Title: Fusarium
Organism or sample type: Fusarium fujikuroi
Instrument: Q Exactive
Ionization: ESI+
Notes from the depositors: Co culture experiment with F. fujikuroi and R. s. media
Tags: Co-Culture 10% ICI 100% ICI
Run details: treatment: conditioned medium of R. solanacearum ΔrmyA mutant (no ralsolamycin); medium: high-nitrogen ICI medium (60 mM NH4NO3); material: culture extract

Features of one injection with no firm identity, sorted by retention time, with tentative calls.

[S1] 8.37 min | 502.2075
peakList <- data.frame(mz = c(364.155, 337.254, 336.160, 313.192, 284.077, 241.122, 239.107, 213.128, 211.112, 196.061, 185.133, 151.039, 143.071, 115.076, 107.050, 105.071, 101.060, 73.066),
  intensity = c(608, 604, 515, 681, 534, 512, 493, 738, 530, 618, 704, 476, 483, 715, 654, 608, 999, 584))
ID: Ion C26H32NO9+, likely [M+H]+ of C26H31NO9; structure open. A better scan would help confirm this.
Peak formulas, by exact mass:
364.155 = C22H22NO4+ (loss of C4H10O5)
336.160 = C21H22NO3+ (loss of C5H10O6)
313.192 = C16H27NO5+•
284.077 = C12H14NO7+
241.122 = C16H17O2+
239.107 = C16H15O2+
213.128 = C15H17O+
211.112 = C15H15O+
196.061 = C9H10NO4+
185.133 = C14H17+
151.039 = C8H7O3+
115.076 = C6H11O2+
107.050 = C7H7O+
105.071 = C8H9+
101.060 = C5H9O2+
73.066 = C4H9O+

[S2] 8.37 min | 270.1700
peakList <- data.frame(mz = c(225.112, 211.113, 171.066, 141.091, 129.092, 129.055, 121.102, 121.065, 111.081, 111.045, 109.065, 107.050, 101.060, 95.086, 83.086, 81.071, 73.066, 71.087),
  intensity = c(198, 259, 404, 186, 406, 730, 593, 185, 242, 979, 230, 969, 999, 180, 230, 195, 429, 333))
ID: Best ion formula, uncertain: C14H24NO4+.
Peak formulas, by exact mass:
225.112 = C12H17O4+ (loss of C2H7N)
171.066 = C8H11O4+ (loss of C6H13N)
141.091 = C8H13O2+ (loss of C6H11NO2)
129.092 = C7H13O2+ (loss of C7H11NO2)
129.055 = C6H9O3+ (loss of C8H15NO)
121.102 = C9H13+ (loss of C5H11NO4)
121.065 = C8H9O+ (loss of C6H15NO3)
111.081 = C7H11O+ (loss of C7H13NO3)
111.045 = C6H7O2+ (loss of C8H17NO2)
109.065 = C7H9O+ (loss of C7H15NO3)
107.050 = C7H7O+ (loss of C7H17NO3)
101.060 = C5H9O2+ (loss of C9H15NO2)
95.086 = C7H11+ (loss of C7H13NO4)
83.086 = C6H11+ (loss of C8H13NO4)
81.071 = C6H9+ (loss of C8H15NO4)
73.066 = C4H9O+ (loss of C10H15NO3)
71.087 = C5H11+ (loss of C9H13NO4)

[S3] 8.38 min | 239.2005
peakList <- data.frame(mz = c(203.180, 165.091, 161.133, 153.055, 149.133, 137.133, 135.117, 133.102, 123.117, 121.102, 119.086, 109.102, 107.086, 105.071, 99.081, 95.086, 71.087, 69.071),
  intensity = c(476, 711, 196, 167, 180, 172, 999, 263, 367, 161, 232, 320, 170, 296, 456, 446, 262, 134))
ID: Ion C15H27O2+, likely [M+H]+ of C15H26O2; structure open.
Ranked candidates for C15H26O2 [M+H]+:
22% Bisabolol oxide A, CC1=CCC(C2(C)CCC(O)C(C)(C)O2)CC1
7% Bisabolol oxide B, CC1=CCC(C2(C)CCC(C(C)(C)O)O2)CC1
5% Armillariol A, CC1=CCC(C(C)=CCC(O)C(C)(C)O)CC1
66% something else
Peak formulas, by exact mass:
203.180 = C15H23+ (loss of 2 H2O)
161.133 = C12H17+ (loss of C3H10O2)
149.133 = C11H17+ (loss of C4H10O2)
137.133 = C10H17+ (loss of C5H10O2)
135.117 = C10H15+ (loss of C5H12O2)
123.117 = C9H15+ (loss of C6H12O2)
121.102 = C9H13+ (loss of C6H14O2)
119.086 = C9H11+ (loss of C6H16O2)
109.102 = C8H13+ (loss of C7H14O2)
107.086 = C8H11+ (loss of C7H16O2)
105.071 = C8H9+ (loss of C7H18O2)
99.081 = C6H11O+ (loss of C9H16O)
95.086 = C7H11+ (loss of C8H16O2)
71.087 = C5H11+ (loss of C10H16O2)
69.071 = C5H9+ (loss of C10H18O2)

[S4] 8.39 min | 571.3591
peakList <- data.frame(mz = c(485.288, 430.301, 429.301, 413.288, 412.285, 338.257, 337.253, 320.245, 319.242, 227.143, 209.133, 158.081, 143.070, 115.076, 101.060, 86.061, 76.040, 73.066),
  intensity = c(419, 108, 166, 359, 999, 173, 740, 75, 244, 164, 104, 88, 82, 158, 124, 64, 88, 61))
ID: Best ion formula, uncertain: C29H51N2O9+.
Peak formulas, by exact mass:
485.288 = C24H41N2O8+ (loss of C5H10O)
429.301 = C27H41O4+ (loss of C2H10N2O5)
412.285 = C26H38NO3+ (loss of C3H13NO6)
227.143 = C16H19O+
209.133 = C16H17+
158.081 = C7H12NO3+
115.076 = C6H11O2+
101.060 = C5H9O2+
86.061 = C4H8NO+
76.040 = C2H6NO2+
73.066 = C4H9O+

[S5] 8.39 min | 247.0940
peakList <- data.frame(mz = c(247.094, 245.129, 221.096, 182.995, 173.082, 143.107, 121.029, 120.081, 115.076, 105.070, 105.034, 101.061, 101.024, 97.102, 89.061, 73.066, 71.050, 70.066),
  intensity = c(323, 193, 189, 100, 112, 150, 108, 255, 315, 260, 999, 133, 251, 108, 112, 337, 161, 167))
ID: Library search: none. Formula: undetermined. Low-mass fragments fit 105.070 C8H9+, 101.061 C5H9O2+, 101.024 C4H5O3+, 97.102 C7H13+, 89.061 C4H9O2+, 73.066 C4H9O+, 71.050 C4H7O+, 70.066 C4H8N+.

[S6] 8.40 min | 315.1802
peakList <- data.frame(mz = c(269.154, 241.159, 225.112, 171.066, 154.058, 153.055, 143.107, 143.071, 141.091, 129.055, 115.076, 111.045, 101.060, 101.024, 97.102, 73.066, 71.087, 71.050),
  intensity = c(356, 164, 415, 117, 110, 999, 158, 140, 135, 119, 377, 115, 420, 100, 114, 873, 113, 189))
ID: Best ion formula, uncertain: C16H27O6+.
Peak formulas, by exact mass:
225.112 = C12H17O4+ (loss of C4H10O2)
171.066 = C8H11O4+ (loss of C8H16O2)
153.055 = C8H9O3+ (loss of C8H18O3)
143.107 = C8H15O2+ (loss of C8H12O4)
141.091 = C8H13O2+ (loss of C8H14O4)
129.055 = C6H9O3+ (loss of C10H18O3)
115.076 = C6H11O2+
111.045 = C6H7O2+
101.060 = C5H9O2+
101.024 = C4H5O3+
97.102 = C7H13+
73.066 = C4H9O+
71.087 = C5H11+
71.050 = C4H7O+

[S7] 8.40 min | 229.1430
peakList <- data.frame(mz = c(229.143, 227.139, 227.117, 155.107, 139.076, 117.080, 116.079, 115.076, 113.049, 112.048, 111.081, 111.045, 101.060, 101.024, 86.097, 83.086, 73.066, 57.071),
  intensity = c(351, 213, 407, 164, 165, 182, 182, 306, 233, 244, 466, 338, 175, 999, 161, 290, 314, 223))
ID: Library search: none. Formula: undetermined. Neutral losses: C6H10O4 to 83.086. Low-mass fragments fit 101.060 C5H9O2+, 101.024 C4H5O3+, 86.097 C5H12N+, 83.086 C6H11+, 73.066 C4H9O+, 57.071 C4H9+.

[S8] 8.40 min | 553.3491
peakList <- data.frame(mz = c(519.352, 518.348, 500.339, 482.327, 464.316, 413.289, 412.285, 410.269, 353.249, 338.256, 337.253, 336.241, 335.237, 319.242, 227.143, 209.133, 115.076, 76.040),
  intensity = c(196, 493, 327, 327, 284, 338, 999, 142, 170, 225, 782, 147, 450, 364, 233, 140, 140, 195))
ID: Best ion formula, uncertain: C29H49N2O8+. This ion alone may not settle the call.
Peak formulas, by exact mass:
500.339 = C27H48O8+•
482.327 = C27H46O7+•
464.316 = C27H44O6+•
412.285 = C26H38NO3+ (loss of C3H11NO5)
410.269 = C26H36NO3+ (loss of C3H13NO5)
227.143 = C16H19O+
209.133 = C16H17+
115.076 = C6H11O2+
76.040 = C2H6NO2+

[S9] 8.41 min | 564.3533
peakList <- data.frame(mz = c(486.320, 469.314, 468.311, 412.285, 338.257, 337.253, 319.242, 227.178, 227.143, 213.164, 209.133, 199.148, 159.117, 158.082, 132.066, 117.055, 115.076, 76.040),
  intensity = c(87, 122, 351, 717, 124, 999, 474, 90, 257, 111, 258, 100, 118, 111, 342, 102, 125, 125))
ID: Best ion formula, uncertain: C31H50NO8+.
Peak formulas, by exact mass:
468.311 = C29H42NO4+ (loss of C2H8O4)
412.285 = C26H38NO3+ (loss of C5H12O5)
337.253 = C24H33O+
227.143 = C16H19O+
213.164 = C16H21+
209.133 = C16H17+
199.148 = C15H19+
159.117 = C12H15+
158.082 = C7H12NO3+
132.066 = C5H10NO3+
117.055 = C5H9O3+
115.076 = C6H11O2+
76.040 = C2H6NO2+

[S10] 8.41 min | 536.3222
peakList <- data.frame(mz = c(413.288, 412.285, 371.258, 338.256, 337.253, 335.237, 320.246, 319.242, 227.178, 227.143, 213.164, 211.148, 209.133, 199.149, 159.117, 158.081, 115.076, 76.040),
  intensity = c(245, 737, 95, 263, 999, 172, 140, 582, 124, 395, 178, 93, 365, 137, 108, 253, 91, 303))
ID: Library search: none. Formula: undetermined. Low-mass fragments fit 159.117 C12H15+, 76.040 C2H6NO2+.

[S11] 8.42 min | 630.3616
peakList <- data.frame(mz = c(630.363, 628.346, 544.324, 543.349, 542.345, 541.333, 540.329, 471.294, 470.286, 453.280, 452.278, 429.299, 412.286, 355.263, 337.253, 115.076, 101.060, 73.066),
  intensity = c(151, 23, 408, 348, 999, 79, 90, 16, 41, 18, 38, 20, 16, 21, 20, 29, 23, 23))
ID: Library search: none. Ranked ion formulas (unconfirmed): C33H53NNaO9+ 0.24.

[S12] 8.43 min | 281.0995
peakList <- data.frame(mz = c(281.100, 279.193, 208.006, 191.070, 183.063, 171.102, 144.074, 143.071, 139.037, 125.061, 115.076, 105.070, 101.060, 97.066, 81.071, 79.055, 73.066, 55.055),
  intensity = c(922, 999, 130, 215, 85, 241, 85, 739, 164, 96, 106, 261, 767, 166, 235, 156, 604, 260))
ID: Best ion formula, uncertain: C12H18NaO6+. This spectrum alone may not be enough to confirm it.
Peak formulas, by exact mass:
281.100 = C12H18NaO6+ precursor
191.070 = C11H11O3+ (loss of CH7NaO3)
183.063 = C7H12NaO4+ (loss of C5H6O2)
171.102 = C9H15O3+ (loss of C3H3NaO3)
139.037 = C5H8NaO3+ (loss of C7H10O3)
125.061 = C7H9O2+ (loss of C5H9NaO4)
115.076 = C6H11O2+ (loss of C6H7NaO4)
105.070 = C8H9+ (loss of C4H9NaO6)
101.060 = C5H9O2+ (loss of C7H9NaO4)
97.066 = C6H9O+ (loss of C6H9NaO5)
81.071 = C6H9+
79.055 = C6H7+
73.066 = C4H9O+
55.055 = C4H7+

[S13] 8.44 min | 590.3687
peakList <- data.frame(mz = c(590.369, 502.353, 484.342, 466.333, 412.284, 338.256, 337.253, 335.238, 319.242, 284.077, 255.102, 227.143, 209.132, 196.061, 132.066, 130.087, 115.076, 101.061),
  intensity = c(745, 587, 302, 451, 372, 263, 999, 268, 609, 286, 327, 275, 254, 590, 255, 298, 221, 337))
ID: Ion C33H52NO8+, likely [M+H]+ of C33H51NO8; structure open. Likely class: Steroids and steroid derivatives.
Peak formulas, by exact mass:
590.369 = C33H52NO8+ precursor
502.353 = C30H48NO5+ (loss of C3H4O3)
484.342 = C30H46NO4+ (loss of C3H6O4)
466.333 = C30H44NO3+ (loss of C3H8O5)
337.253 = C24H33O+
335.238 = C24H31O+
319.242 = C24H31+
284.077 = C12H14NO7+
255.102 = C16H15O3+
227.143 = C16H19O+
209.132 = C16H17+
196.061 = C9H10NO4+
132.066 = C5H10NO3+
130.087 = C6H12NO2+
115.076 = C6H11O2+
101.061 = C5H9O2+

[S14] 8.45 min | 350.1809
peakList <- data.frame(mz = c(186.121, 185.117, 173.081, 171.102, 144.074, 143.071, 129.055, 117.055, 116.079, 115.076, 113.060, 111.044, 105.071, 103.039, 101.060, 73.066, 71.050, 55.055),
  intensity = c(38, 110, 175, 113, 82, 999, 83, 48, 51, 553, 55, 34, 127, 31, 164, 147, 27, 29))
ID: Ion C15H28NO8+, likely [M+NH4]+ of C15H24O8; structure open.
Peak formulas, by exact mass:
185.117 = C10H17O3+ (loss of C5H11NO5)
173.081 = C8H13O4+ (loss of C7H15NO4)
171.102 = C9H15O3+ (loss of C6H13NO5)
129.055 = C6H9O3+
117.055 = C5H9O3+
115.076 = C6H11O2+
113.060 = C6H9O2+
105.071 = C8H9+
101.060 = C5H9O2+
73.066 = C4H9O+

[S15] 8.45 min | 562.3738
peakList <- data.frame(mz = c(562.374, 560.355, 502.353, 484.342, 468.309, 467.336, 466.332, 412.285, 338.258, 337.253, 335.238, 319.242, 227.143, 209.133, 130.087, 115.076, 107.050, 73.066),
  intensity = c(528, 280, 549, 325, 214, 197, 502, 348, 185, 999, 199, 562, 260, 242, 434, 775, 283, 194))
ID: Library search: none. Formula: undetermined. Neutral losses: C2H4O2 to 502.353. Low-mass fragments fit 73.066 C4H9O+.

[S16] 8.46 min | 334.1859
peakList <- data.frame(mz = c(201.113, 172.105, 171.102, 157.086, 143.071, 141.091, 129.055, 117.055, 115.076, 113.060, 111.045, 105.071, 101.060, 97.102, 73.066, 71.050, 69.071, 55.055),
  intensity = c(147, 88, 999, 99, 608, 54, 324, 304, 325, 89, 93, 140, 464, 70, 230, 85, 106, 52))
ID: Ion C15H28NO7+, likely [M+NH4]+ of C15H24O7; structure open.
Peak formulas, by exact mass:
201.113 = C10H17O4+ (loss of C5H11NO3)
171.102 = C9H15O3+ (loss of C6H13NO4)
157.086 = C8H13O3+ (loss of C7H15NO4)
141.091 = C8H13O2+ (loss of C7H15NO5)
129.055 = C6H9O3+
117.055 = C5H9O3+
115.076 = C6H11O2+
113.060 = C6H9O2+
111.045 = C6H7O2+
105.071 = C8H9+
101.060 = C5H9O2+
97.102 = C7H13+
73.066 = C4H9O+
71.050 = C4H7O+
69.071 = C5H9+
55.055 = C4H7+

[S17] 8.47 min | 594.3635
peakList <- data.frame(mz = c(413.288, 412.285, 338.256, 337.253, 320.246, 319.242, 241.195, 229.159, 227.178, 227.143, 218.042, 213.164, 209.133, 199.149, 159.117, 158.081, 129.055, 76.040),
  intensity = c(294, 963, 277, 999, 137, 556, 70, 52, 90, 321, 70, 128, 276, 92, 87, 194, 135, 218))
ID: Ion C32H52NO9+, likely [M+H]+ of C32H51NO9; structure open.
Peak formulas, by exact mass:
412.285 = C26H38NO3+ (loss of C6H14O6)
337.253 = C24H33O+
319.242 = C24H31+
241.195 = C18H25+
229.159 = C16H21O+
227.143 = C16H19O+
213.164 = C16H21+
209.133 = C16H17+
199.149 = C15H19+
159.117 = C12H15+
158.081 = C7H12NO3+
129.055 = C6H9O3+
76.040 = C2H6NO2+

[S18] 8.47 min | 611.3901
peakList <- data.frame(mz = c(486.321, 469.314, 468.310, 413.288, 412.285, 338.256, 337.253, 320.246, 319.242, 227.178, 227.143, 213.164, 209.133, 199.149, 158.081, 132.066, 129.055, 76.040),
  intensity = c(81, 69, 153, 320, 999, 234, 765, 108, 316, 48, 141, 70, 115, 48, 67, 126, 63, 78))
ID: Ion C32H55N2O9+, likely [M+NH4]+ of C32H51NO9; structure open. Likely class: Steroids and steroid derivatives.
Peak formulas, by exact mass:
412.285 = C23H40O6+•
319.242 = C24H31+
227.143 = C16H19O+
213.164 = C16H21+
209.133 = C16H17+
199.149 = C15H19+
158.081 = C7H12NO3+
132.066 = C5H10NO3+
129.055 = C6H9O3+
76.040 = C2H6NO2+

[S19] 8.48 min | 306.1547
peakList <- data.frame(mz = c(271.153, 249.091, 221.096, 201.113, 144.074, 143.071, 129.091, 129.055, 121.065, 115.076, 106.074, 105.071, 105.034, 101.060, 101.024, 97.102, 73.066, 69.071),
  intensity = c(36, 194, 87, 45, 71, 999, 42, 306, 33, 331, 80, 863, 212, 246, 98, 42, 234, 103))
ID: Best ion formula, uncertain: C13H24NO7+.
Peak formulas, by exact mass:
201.113 = C10H17O4+ (loss of C3H7NO3)
129.091 = C7H13O2+ (loss of C6H11NO5)
129.055 = C6H9O3+ (loss of C7H15NO4)
115.076 = C6H11O2+ (loss of C7H13NO5)
105.071 = C8H9+
105.034 = C7H5O+
101.060 = C5H9O2+
101.024 = C4H5O3+
97.102 = C7H13+
73.066 = C4H9O+
69.071 = C5H9+

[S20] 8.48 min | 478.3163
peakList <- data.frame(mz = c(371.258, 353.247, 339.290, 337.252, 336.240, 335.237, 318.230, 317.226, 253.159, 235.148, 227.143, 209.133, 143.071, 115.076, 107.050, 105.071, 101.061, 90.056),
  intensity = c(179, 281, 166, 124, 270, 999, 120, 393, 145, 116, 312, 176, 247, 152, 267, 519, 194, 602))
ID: Ion C27H44NO6+, likely [M+H]+ of C27H43NO6; structure open.
Peak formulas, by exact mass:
371.258 = C24H35O3+ (loss of C3H9NO3)
353.247 = C24H33O2+ (loss of C3H11NO4)
339.290 = C21H39O3+ (loss of C6H5NO3)
337.252 = C24H33O+ (loss of C3H11NO5)
335.237 = C24H31O+ (loss of C3H13NO5)
317.226 = C24H29+ (loss of C3H15NO6)
253.159 = C18H21O+
235.148 = C18H19+
227.143 = C16H19O+
209.133 = C16H17+
115.076 = C6H11O2+
107.050 = C7H7O+
105.071 = C8H9+
101.061 = C5H9O2+
90.056 = C3H8NO2+

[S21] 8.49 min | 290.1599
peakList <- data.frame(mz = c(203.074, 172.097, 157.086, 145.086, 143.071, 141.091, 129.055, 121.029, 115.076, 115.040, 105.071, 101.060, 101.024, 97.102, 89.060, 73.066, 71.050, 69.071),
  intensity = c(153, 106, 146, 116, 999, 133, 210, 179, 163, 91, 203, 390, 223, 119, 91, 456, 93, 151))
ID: Ion C13H24NO6+, likely [M+NH4]+ of C13H20O6; structure open.
Peak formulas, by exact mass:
172.097 = C8H14NO3+ (loss of C5H10O3)
157.086 = C8H13O3+ (loss of C5H11NO3)
145.086 = C7H13O3+ (loss of C6H11NO3)
141.091 = C8H13O2+ (loss of C5H11NO4)
129.055 = C6H9O3+ (loss of C7H15NO3)
121.029 = C7H5O2+ (loss of C6H19NO4)
115.076 = C6H11O2+ (loss of C7H13NO4)
115.040 = C5H7O3+ (loss of C8H17NO3)
105.071 = C8H9+ (loss of C5H15NO6)
101.060 = C5H9O2+ (loss of C8H15NO4)
101.024 = C4H5O3+ (loss of C9H19NO3)
97.102 = C7H13+ (loss of C6H11NO6)
89.060 = C4H9O2+
73.066 = C4H9O+
71.050 = C4H7O+
69.071 = C5H9+

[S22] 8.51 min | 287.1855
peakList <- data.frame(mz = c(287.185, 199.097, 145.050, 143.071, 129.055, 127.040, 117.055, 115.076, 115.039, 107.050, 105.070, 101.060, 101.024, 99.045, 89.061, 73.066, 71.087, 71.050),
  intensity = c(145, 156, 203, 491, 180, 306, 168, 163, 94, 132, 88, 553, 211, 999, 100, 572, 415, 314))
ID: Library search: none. Ranked ion formulas (unconfirmed): C15H27O5+ 0.76. If right, neutral C15H26O5, [M+H]+. Assuming C15H27O5+: fragment formulas: 199.097 C10H15O4+, 145.050 C6H9O4+, 129.055 C6H9O3+, 127.040 C6H7O3+, 117.055 C5H9O3+, 115.076 C6H11O2+, 115.039 C5H7O3+, 107.050 C7H7O+, 105.070 C8H9+, 101.060 C5H9O2+, 101.024 C4H5O3+, 99.045 C5H7O2+, 89.061 C4H9O2+, 73.066 C4H9O+, 71.087 C5H11+, 71.050 C4H7O+.

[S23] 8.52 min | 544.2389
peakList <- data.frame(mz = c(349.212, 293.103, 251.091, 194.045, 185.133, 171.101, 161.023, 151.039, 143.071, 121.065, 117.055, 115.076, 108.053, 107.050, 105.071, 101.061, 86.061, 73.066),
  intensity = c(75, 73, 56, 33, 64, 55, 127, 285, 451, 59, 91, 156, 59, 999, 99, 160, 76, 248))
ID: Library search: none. Ranked ion formulas (unconfirmed): C25H38NO12+ 0.39. Low-mass fragments fit 117.055 C5H9O3+, 105.071 C8H9+, 101.061 C5H9O2+, 86.061 C4H8NO+, 73.066 C4H9O+.

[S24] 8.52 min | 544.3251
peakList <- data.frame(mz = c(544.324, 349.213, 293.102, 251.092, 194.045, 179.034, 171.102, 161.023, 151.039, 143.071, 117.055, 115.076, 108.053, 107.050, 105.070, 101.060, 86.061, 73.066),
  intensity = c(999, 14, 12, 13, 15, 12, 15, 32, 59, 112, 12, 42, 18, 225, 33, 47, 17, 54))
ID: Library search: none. Ranked ion formulas (unconfirmed): C31H46NO7+ 0.42; C24H51NO10P+ 0.28. Low-mass fragments fit 117.055 C5H9O3+, 105.070 C8H9+, 101.060 C5H9O2+, 86.061 C4H8NO+, 73.066 C4H9O+.

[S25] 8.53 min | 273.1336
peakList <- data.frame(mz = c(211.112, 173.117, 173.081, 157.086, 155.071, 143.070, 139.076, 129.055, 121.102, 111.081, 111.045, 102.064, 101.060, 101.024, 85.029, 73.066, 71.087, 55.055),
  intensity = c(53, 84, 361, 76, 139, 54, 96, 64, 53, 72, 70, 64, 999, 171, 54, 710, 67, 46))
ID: Best ion formula, uncertain: C13H21O6+. This ion alone may not settle the call.
Peak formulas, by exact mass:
173.117 = C9H17O3+ (loss of C4H4O3)
173.081 = C8H13O4+ (loss of C5H8O2)
157.086 = C8H13O3+ (loss of C5H8O3)
155.071 = C8H11O3+ (loss of C5H10O3)
139.076 = C8H11O2+ (loss of C5H10O4)
129.055 = C6H9O3+ (loss of C7H12O3)
121.102 = C9H13+ (loss of C4H8O6)
111.081 = C7H11O+ (loss of C6H10O5)
111.045 = C6H7O2+ (loss of C7H14O4)
101.060 = C5H9O2+ (loss of C8H12O4)
101.024 = C4H5O3+ (loss of C9H16O3)
85.029 = C4H5O2+ (loss of C9H16O4)
73.066 = C4H9O+
71.087 = C5H11+
55.055 = C4H7+
